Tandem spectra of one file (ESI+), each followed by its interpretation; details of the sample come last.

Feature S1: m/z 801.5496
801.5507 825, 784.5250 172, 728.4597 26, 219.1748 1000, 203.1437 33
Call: Tentatively Irganox 3114, CC(C)(C)c1cc(Cn2c(=O)n(Cc3cc(C(C)(C)C)c(O)c(C(C)(C)C)c3)c(=O)n(Cc3cc(C(C)(C)C)c(O)c(C(C)(C)C)c3)c2=O)cc(C(C)(C)C)c1O (C48H69N3O6, [M+NH4]+). Likely class: Benzene and substituted derivatives. (p = 0.65). It comes off at 331 s.
Possible structures for C48H69N3O6 [M+NH4]+ (probability): Irganox 3114, CC(C)(C)c1cc(Cn2c(=O)n(Cc3cc(C(C)(C)C)c(O)c(C(C)(C)C)c3)c(=O)n(Cc3cc(C(C)(C)C)c(O)c(C(C)(C)C)c3)c2=O)cc(C(C)(C)C)c1O: 0.65 | other: 0.35
Fragment ions: m/z 219.1748 C15H23O+ | m/z 784.5250 C48H70N3O6+ loss of NH3 | m/z 801.5507 C48H73N4O6+ (precursor)

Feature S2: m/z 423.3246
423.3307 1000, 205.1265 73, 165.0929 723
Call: Composition C29H43O2+; not identified further. Likely class: Prenol lipids. A better scan would help confirm this. (p = 0.94). It comes off at 326 s.
Possible structures (probability): Vatiquinone, CC(C)=CCCC(C)=CCCC(C)=CCCC(C)(O)CCC1=C(C)C(=O)C(C)=C(C)C1=O as [M+H-H2O]+: 0.26 | CC(C)=CCCC(C)=CC=CC(C)=CCCC1(C)CCc2c(C)c(O)c(C)c(C)c2O1 as [M+H]+: 0.08 | other: 0.66
Fragment ions: m/z 165.0929 C10H13O2+ | m/z 423.3307 C29H43O2+ (precursor)

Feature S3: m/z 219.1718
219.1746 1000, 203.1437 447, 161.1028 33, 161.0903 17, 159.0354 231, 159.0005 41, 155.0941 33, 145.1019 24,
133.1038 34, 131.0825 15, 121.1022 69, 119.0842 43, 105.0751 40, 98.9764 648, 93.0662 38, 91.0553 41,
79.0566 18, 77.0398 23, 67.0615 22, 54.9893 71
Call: Composition C15H23O+; not identified further. A better scan would help confirm this. It comes off at 335 s.

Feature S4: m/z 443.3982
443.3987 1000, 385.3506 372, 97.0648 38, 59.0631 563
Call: Ion formula probably C29H51N2O+. It comes off at 346 s.

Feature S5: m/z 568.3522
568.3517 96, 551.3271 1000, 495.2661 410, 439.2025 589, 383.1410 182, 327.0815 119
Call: Ion C34H51NO4P+, likely [M+NH4]+ of C34H47O4P; structure open. (p = 0.90). It comes off at 330 s.
Possible structures for C34H47O4P [M+NH4]+ (probability): bis(2,4-ditert-butylphenyl) phenyl phosphate, CC(C)(C)c1ccc(OP(=O)(Oc2ccccc2)Oc2ccc(C(C)(C)C)cc2C(C)(C)C)c(C(C)(C)C)c1: 0.22 | CC(C)(C)c1ccc(OP(=O)(Oc2ccc(C(C)(C)C)cc2)Oc2ccc(C(C)(C)C)cc2C(C)(C)C)cc1 (in silico): 0.12 | other: 0.66
Fragment ions: m/z 327.0815 C18H16O4P+ | m/z 383.1410 C22H24O4P+ | m/z 439.2025 C26H32O4P+ | m/z 495.2661 C30H40O4P+ loss of C4H11N | m/z 551.3271 C34H48O4P+ loss of NH3 | m/z 568.3517 C34H51NO4P+ (precursor)

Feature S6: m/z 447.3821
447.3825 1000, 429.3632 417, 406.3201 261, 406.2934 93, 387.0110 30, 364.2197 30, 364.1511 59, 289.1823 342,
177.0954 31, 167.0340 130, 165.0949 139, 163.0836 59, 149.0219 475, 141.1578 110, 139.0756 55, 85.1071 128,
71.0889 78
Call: Composition C29H51O3+; not identified further. A better scan would help confirm this. It comes off at 326 s.

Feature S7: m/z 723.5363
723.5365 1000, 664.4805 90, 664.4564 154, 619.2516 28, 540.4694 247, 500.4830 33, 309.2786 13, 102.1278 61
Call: Likely the lipid SM 34:2;O2 (C39H77N2O6P, [M+Na]+). A better scan would help confirm this. (p = 0.78). It comes off at 313 s.
Fragment ions: m/z 102.1278 C6H16N+ | m/z 723.5365 C39H77N2NaO6P+ (precursor)

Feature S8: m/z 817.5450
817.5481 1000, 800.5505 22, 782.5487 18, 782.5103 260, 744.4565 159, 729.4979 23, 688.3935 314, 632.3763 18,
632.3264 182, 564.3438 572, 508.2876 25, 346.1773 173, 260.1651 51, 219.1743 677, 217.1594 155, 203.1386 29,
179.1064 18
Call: Ion C48H73N4O7+, likely [M+NH4]+ of C48H69N3O7; structure open. (p = 0.74). It comes off at 313 s.
Possible structures for C48H69N3O7 [M+NH4]+ (probability): CC(C)(C)c1cc(Cn2c(=O)n(Cc3cc(C(C)(C)C)c(O)c(C(C)(C)C)c3)c(=O)n(C(O)c3cc(C(C)(C)C)c(O)c(C(C)(C)C)c3)c2=O)cc(C(C)(C)C)c1O (in silico): 0.12 | CC(C)(C)c1cc(Cn2c(=O)n(Cc3cc(C(C)(C)C)c(O)c(C(C)(C)C)c3)c(=O)n(Cc3cc(C(C)(C)C)c(O)c(C(C)(C)CO)c3)c2=O)cc(C(C)(C)C)c1O (in silico): 0.04 | other: 0.84
Fragment ions: m/z 203.1386 C9H19N2O3+ | m/z 217.1594 C15H21O+ | m/z 219.1743 C15H23O+ | m/z 260.1651 C16H22NO2+ | m/z 346.1773 C18H24N3O4+ | m/z 564.3438 C33H46N3O5+ | m/z 688.3935 C40H54N3O7+ | m/z 744.4565 C44H62N3O7+ loss of C4H11N | m/z 782.5103 C48H68N3O6+ loss of H2O + NH3 | m/z 817.5481 C48H73N4O7+ (precursor)

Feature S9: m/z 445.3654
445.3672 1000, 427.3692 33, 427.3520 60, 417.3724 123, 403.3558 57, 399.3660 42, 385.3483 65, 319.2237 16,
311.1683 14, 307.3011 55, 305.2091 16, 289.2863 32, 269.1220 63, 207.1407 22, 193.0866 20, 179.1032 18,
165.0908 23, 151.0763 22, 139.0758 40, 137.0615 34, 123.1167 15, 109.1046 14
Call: Ion formula probably C29H49O3+. (p = 0.78). It comes off at 352 s.
Fragment ions: m/z 123.1167 C9H15+ | m/z 137.0615 C8H9O2+ | m/z 139.0758 C8H11O2+ | m/z 151.0763 C9H11O2+ | m/z 165.0908 C10H13O2+ | m/z 193.0866 C11H13O3+ | m/z 307.3011 C21H39O+ | m/z 385.3483 C27H45O+ loss of C2H4O2 | m/z 399.3660 C28H47O+ loss of CH2O2 | m/z 403.3558 C27H47O2+ loss of C2H2O | m/z 417.3724 C28H49O2+ loss of CO | m/z 445.3672 C29H49O3+ (precursor)

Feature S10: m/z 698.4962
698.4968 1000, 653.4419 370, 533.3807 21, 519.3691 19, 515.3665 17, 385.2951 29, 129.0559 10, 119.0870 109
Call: Candidate ion formulas, none certain: C42H68NO7+, score 0.55. Top candidate: [M+H]+ of C42H67NO7. Under C42H68NO7+: fragment formulas: 653.4419 C40H61O7+, 533.3807 C32H53O6+, 519.3691 C31H51O6+, 385.2951 C22H41O5+, 119.0870 C9H11+. Mass differences fit C2H7N to 653.4419. It comes off at 318 s.

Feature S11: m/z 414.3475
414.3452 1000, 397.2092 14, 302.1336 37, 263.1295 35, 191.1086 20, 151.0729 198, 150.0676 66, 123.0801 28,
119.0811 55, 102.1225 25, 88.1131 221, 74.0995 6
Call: Low-mass fragments fit 119.0811 C4H11N2O2+, 88.1131 C5H14N+. It comes off at 332 s.

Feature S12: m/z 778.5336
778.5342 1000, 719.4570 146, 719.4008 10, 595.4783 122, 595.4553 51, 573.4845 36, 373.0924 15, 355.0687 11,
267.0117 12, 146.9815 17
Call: Ion formula probably C42H78NNaO8P+. It comes off at 335 s.

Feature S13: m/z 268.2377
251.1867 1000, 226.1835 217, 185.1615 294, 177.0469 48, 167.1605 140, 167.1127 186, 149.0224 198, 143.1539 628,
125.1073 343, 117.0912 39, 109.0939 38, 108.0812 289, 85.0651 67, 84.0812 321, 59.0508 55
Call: Low-mass fragments fit 143.1539 C8H19N2+, 108.0812 C7H10N+, 84.0812 C5H10N+. It comes off at 326 s.

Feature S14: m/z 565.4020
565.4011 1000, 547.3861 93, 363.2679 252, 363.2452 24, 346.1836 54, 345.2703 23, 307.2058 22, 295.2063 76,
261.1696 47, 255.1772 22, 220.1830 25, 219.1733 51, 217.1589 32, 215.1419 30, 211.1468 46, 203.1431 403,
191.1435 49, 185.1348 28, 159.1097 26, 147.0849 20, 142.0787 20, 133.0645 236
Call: [M+H]+ of C40H52O2; probably Canthaxanthin (Euglenanone), CC(C=CC=C(C)C=CC1=C(C)C(=O)CCC1(C)C)=CC=CC=C(C)C=CC=C(C)C=CC1=C(C)C(=O)CCC1(C)C or a near isomer. (p = 0.88). It comes off at 313 s.
Possible structures for C40H52O2 [M+H]+ (probability): Canthaxanthin (Euglenanone), CC(C=CC=C(C)C=CC1=C(C)C(=O)CCC1(C)C)=CC=CC=C(C)C=CC=C(C)C=CC1=C(C)C(=O)CCC1(C)C: 0.40 | CC(C=CC=C(C)C=CC1=C(C)CC(=O)CC1(C)C)=CC=CC=C(C)C=CC=C(C)C=CC1=C(C)CC(=O)CC1(C)C: 0.20 | CC(C=CC=C(C)C=CC1=C(C)C(=O)CCC1(C)C)=CC=CC=C(C)C=CC=C(C)C=CC1=C(C)CCC(=O)C1(C)C: 0.06 | CC(=O)C1=C(C=CC(C)=CC=CC(C)=CC=CC=C(C)C=CC=C(C)C=CC2=C(C(C)=O)CCC2(C)C)C(C)(C)CC1: 0.06 | CC(C=CC=C(C)C=CC1=CC(=O)C(C)CC1(C)C)=CC=CC=C(C)C=CC=C(C)C=CC1=C(C)C(=O)CCC1(C)C: 0.06 | other: 0.22
Fragment ions: m/z 133.0645 C9H9O+ | m/z 191.1435 C13H19O+ | m/z 203.1431 C14H19O+ | m/z 215.1419 C15H19O+ | m/z 217.1589 C15H21O+ | m/z 219.1733 C15H23O+ | m/z 255.1772 C18H23O+ | m/z 295.2063 C21H27O+ | m/z 307.2058 C22H27O+ | m/z 363.2679 C26H35O+ | m/z 565.4011 C40H53O2+ (precursor)

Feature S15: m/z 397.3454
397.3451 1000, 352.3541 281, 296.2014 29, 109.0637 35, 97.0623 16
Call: Composition C28H45O+; not identified further. A better scan would help confirm this. It comes off at 326 s.

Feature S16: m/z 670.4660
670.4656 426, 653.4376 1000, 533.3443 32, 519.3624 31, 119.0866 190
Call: Ion C40H64NO7+, likely [M+NH4]+ of C40H60O7; structure open. (p = 0.78). It comes off at 318 s.
Possible structures for C40H60O7 [M+NH4]+ (probability): CCCCCCCCCCCCCCCCCC(=O)OCC(O)C1OC(c2ccc(C)cc2)OC2COC(c3ccc(C)cc3)OC21: 0.30 | CCCCCCCCCCCCCCCCCC(=O)OCC(O)C1OC(c2ccc(C)c(C)c2)OC2COC(c3ccccc3)OC21 (in silico): 0.03 | CCCCCCCCCCCCCCCC(=O)OCC(O)C1OC(c2ccc(CC)cc2)OC2COC(c3ccc(CC)cc3)OC21 (in silico): 0.03 | other: 0.64
Fragment ions: m/z 119.0866 C9H11+ | m/z 653.4376 C40H61O7+ loss of NH3 | m/z 670.4656 C40H64NO7+ (precursor)

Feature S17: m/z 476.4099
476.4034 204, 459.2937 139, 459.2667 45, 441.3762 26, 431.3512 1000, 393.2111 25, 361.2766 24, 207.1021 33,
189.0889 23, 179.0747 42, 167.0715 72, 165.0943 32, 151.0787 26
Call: Candidate ion formulas, none certain: C30H54NO3+, score 0.44. It comes off at 320 s.

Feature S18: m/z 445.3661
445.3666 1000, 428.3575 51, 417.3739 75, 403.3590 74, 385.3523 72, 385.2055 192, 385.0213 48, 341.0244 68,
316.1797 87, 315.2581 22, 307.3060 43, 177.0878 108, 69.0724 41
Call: Composition C29H49O3+; not identified further. A better scan would help confirm this. It comes off at 312 s.

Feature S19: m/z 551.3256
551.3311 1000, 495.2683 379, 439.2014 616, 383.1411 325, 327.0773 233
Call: Tentatively bis(2,4-ditert-butylphenyl) phenyl phosphate, CC(C)(C)c1ccc(OP(=O)(Oc2ccccc2)Oc2ccc(C(C)(C)C)cc2C(C)(C)C)c(C(C)(C)C)c1 (C34H47O4P, [M+H]+). (p = 0.55). It comes off at 330 s.
Possible structures for C34H47O4P [M+H]+ (probability): bis(2,4-ditert-butylphenyl) phenyl phosphate, CC(C)(C)c1ccc(OP(=O)(Oc2ccccc2)Oc2ccc(C(C)(C)C)cc2C(C)(C)C)c(C(C)(C)C)c1: 0.55 | other: 0.45
Fragment ions: m/z 327.0773 C18H16O4P+ | m/z 383.1411 C22H24O4P+ | m/z 439.2014 C26H32O4P+ | m/z 495.2683 C30H40O4P+ loss of C4H8 | m/z 551.3311 C34H48O4P+ (precursor)

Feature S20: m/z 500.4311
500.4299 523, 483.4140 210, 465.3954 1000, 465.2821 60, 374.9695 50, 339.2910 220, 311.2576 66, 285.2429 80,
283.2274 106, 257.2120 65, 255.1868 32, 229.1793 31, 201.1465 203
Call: Ion formula probably C29H58NO5+. It comes off at 329 s.
Fragment ions: m/z 257.2120 C15H29O3+ | m/z 283.2274 C17H31O3+ | m/z 285.2429 C17H33O3+ | m/z 311.2576 C19H35O3+ | m/z 339.2910 C21H39O3+ | m/z 465.3954 C29H53O4+ loss of H2O + NH3 | m/z 500.4299 C29H58NO5+ (precursor)

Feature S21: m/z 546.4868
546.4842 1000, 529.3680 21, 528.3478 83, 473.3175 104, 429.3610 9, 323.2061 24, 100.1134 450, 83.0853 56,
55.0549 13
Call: Candidate ion formulas, none certain: C35H64NO3+, score 0.31. Low-mass fragments fit 100.1134 C6H14N+, 83.0853 C6H11+. It comes off at 323 s.

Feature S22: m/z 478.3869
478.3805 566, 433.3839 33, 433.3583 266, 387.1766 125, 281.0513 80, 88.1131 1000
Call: Ion formula probably C29H52NO4+. (p = 0.72). It comes off at 320 s.
Fragment ions: m/z 88.1131 C5H14N+

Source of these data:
Sample origin: Homo sapiens
Dose: 1 uM
Time: 7 days
Material: white adipose tissue
Method: positive ion mode
Dataset: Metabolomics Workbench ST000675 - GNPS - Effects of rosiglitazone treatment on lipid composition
